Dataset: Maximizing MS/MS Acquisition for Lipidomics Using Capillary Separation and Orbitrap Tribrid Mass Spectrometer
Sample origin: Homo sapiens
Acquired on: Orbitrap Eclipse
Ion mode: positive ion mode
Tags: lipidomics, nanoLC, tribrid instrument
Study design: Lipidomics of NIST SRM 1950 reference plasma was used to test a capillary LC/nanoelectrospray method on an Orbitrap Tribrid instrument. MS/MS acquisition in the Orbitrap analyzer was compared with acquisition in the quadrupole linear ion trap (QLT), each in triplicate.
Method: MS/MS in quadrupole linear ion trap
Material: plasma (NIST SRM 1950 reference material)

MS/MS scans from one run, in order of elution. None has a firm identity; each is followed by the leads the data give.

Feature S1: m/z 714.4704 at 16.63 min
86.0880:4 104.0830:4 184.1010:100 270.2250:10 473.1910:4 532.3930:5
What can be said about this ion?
Tentative composition C38H69NO9P+. A better scan would help confirm this.
Annotated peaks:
  473.1910 C22H34O9P+

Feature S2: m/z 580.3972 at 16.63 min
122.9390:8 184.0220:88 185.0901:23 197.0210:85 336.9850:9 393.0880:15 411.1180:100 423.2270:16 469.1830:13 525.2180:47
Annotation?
Composition C29H59NO8P+; not identified further. A better scan would help confirm this. Some main peaks are unassigned, so the spectrum may be mixed.

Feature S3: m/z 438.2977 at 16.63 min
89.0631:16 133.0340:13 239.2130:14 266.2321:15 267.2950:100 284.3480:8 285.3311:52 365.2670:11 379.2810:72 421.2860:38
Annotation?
Composition C21H45NO6P+; not identified further. A better scan would help confirm this. Some main peaks are unassigned, so the spectrum may be mixed.

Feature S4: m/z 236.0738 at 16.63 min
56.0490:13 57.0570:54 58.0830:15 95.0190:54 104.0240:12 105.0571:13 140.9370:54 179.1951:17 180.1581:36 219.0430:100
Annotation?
Tentative composition C12H14NO2S+. Some main peaks are unassigned, so the spectrum may be mixed.

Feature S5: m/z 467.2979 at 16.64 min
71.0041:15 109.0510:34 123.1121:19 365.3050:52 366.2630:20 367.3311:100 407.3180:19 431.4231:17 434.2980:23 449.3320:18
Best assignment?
Unassigned.

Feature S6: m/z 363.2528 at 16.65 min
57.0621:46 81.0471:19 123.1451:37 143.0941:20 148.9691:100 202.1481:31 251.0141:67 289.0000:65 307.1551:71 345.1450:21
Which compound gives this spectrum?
Not annotated.

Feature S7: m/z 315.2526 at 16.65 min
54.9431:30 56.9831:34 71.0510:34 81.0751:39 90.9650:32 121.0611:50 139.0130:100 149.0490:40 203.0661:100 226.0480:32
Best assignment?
Composition C18H35O4+; not identified further. A better scan would help confirm this. Some main peaks are unassigned, so the spectrum may be mixed.

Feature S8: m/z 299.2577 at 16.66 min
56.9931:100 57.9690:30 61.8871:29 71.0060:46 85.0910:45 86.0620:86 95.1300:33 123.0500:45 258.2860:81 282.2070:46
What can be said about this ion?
Unassigned.

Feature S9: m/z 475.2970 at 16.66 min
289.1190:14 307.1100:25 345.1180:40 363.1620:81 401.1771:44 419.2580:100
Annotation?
Tentative composition C28H44O4P+. A better scan would help confirm this. Some main peaks are unassigned, so the spectrum may be mixed.

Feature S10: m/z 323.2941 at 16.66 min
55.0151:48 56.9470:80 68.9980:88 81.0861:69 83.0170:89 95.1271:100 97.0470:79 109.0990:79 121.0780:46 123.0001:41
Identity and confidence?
Unassigned.

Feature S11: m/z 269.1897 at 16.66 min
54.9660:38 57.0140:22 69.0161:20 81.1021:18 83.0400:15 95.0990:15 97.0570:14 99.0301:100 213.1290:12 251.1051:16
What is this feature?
No confident match or formula.

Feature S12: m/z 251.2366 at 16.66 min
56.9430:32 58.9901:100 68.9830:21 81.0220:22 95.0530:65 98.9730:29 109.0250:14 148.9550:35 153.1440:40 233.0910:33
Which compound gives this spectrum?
No annotation.

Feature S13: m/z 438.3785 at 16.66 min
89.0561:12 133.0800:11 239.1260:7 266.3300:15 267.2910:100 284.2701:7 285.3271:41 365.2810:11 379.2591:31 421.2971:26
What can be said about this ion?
Tentative composition C23H52NO6+. A better scan would help confirm this. Some main peaks are unassigned, so the spectrum may be mixed.

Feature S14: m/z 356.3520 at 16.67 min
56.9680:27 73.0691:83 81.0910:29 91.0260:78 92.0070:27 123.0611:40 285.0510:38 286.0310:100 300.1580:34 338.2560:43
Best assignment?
Tentative composition C22H46NO2+. Some main peaks are unassigned, so the spectrum may be mixed.

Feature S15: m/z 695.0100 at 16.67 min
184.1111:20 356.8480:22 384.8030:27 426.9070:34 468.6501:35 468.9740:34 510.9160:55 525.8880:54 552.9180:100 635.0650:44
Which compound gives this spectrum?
Likely inorganic or metal-containing ion.

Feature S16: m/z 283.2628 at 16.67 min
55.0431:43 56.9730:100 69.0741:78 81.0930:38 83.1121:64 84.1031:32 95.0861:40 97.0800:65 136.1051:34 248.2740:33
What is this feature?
Tentative composition C18H35O2+. Some main peaks are unassigned, so the spectrum may be mixed.

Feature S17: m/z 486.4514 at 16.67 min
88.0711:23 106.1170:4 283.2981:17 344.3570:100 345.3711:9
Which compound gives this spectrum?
Tentative composition C29H60NO4+. A better scan would help confirm this. Some main peaks are unassigned, so the spectrum may be mixed.

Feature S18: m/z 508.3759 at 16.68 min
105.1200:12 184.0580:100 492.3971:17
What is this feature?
Tentative composition C26H55NO6P+. A better scan would help confirm this. Some main peaks are unassigned, so the spectrum may be mixed.

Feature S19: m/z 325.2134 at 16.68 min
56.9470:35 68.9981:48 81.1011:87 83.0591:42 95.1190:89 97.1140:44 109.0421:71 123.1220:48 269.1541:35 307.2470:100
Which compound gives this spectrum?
Tentative composition C20H30NaO2+. This ion alone may not settle the call. Some main peaks are unassigned, so the spectrum may be mixed.

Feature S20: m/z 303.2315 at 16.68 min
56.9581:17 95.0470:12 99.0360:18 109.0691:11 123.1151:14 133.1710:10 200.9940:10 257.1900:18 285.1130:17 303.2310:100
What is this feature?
Tentative composition C20H31O2+.

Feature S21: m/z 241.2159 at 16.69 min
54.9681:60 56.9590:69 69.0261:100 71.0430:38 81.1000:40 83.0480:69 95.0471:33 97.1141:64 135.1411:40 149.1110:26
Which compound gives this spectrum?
Composition C15H29O2+; not identified further. A better scan would help confirm this. Some main peaks are unassigned, so the spectrum may be mixed.

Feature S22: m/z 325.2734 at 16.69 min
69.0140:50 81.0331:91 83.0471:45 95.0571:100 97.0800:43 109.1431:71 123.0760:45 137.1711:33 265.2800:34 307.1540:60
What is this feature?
Composition C20H37O3+; not identified further. A better scan would help confirm this. Some main peaks are unassigned, so the spectrum may be mixed.

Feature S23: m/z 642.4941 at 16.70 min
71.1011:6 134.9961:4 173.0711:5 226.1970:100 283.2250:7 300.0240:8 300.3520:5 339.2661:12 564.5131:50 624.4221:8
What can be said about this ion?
Tentative composition C36H68NO8+. A better scan would help confirm this. Some main peaks are unassigned, so the spectrum may be mixed.

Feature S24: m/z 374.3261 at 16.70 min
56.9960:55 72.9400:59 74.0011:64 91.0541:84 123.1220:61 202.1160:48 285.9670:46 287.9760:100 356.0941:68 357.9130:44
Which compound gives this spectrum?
Unknown.

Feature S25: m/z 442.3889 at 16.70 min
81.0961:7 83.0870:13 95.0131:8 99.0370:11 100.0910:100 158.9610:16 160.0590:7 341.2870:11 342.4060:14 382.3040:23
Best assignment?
Tentative composition C26H52NO4+. Some main peaks are unassigned, so the spectrum may be mixed.

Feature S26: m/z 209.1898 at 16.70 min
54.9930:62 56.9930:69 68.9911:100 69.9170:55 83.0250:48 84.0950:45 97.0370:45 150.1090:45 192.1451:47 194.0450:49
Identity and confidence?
Not annotated.

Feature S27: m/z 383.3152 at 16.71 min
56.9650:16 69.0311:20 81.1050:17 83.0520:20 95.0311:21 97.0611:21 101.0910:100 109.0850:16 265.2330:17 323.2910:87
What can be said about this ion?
Composition C23H43O4+; not identified further. A better scan would help confirm this. Some main peaks are unassigned, so the spectrum may be mixed.

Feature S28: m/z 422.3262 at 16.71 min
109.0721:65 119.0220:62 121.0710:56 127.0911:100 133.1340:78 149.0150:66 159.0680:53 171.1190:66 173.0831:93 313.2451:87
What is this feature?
Not annotated.

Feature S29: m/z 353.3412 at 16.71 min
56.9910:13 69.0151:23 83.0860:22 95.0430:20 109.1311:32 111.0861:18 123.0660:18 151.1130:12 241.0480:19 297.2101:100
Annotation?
Composition C23H45O2+; not identified further. A better scan would help confirm this. Some main peaks are unassigned, so the spectrum may be mixed.

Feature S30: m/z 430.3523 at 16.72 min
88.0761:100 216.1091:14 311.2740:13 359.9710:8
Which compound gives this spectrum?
Tentative composition C24H48NO5+.
Annotated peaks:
  88.0761 C4H10NO+
